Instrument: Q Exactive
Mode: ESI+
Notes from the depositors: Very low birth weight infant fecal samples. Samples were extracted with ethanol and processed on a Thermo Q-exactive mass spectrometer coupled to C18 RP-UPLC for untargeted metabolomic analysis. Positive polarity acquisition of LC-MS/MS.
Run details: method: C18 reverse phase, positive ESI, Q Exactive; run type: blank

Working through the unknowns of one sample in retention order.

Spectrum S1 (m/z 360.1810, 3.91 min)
90.977;4
105.034;39 "C7H5O+"
128.936;5
149.060;9 "C9H9O2+"
163.076;100 "C10H11O2+ (C10H15NO3 lost)"
221.218;5
266.078;6
293.074;5
335.151;8
336.155;49
337.160;7
354.169;6
What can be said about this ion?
Composition C20H26NO5+; not identified further. A better scan would help confirm this. Estimated probability 0.94.

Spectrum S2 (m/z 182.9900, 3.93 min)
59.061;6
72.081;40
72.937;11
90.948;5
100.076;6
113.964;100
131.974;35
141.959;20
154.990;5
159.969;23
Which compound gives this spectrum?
Likely inorganic or metal-containing ion. A better scan would help confirm this. Estimated probability 0.78.

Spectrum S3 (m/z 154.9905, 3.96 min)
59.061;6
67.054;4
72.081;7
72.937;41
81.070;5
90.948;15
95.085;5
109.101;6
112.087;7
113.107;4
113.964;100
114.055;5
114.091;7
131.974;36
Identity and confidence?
Likely inorganic or metal-containing ion. Estimated probability 0.80.

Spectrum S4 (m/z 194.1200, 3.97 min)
58.066;17 "C3H8N+ (C8H8O2 lost)"
59.050;2 "C3H7O+ (C8H9NO lost)"
87.044;3 "C4H7O2+ (C7H9N lost)"
89.060;45
95.049;25 "C6H7O+ (C5H9NO lost)"
111.968;3
123.081;2 "C8H11O+ (C3H5NO lost)"
133.086;9
135.044;45 "C8H7O2+ (C3H9N lost)"
135.092;2
136.047;5
136.087;6
138.066;2
149.059;9 "C9H9O2+ (C2H7N lost)"
151.097;3
152.118;2
167.070;36
194.117;100 "C11H16NO2+ precursor"
Annotation?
Ion C11H16NO2+, likely [M+H]+ of C11H15NO2; structure open. Estimated probability 0.86.

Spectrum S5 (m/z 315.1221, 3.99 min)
105.034;17 "C7H5O+ benzoyl"
149.060;100 "C9H9O2+ (*CCOC(=O)c1ccccc1)"
150.063;12
187.112;4 "C13H15O+ (C5H4O4 lost)"
Which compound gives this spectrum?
Likely Diethylene glycol dibenzoate, O=C(OCCOCCOC(=O)c1ccccc1)c1ccccc1 (C18H18O5, [M+H]+). Estimated probability 0.84.
Candidates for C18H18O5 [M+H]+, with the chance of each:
  Diethylene glycol dibenzoate, O=C(OCCOCCOC(=O)c1ccccc1)c1ccccc1, p=84%
  not listed, p=16%

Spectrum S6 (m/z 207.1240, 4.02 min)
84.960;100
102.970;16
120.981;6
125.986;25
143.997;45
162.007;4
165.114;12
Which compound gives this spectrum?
Best ion formula, uncertain: C10H15N4O+. This spectrum alone may not be enough to confirm it. Much of the strong signal is not assigned to this ion.

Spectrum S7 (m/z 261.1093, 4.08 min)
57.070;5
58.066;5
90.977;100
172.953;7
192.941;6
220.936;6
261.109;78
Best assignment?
Likely inorganic or metal-containing ion. Estimated probability 0.80.

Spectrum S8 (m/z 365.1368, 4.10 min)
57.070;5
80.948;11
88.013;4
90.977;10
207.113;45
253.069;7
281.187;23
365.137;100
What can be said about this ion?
Best ion formula, uncertain: C20H22NaO5+. Another ion of the same compound would help confirm this.
